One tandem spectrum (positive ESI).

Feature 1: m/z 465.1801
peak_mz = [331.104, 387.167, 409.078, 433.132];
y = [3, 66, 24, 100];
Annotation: Ranked ion formulas (unconfirmed): C21H29N4O6S+, score 0.12. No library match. Retention 564 s.

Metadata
Organism or sample type: Homo sapiens
Mass spectrometer: LTQ Orbitrap Velos
Material: cultured lung cells, lipid extract
Time: 36 h
Extract: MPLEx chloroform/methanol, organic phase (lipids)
Treatment: mock infection
Strain: Calu-3
Method: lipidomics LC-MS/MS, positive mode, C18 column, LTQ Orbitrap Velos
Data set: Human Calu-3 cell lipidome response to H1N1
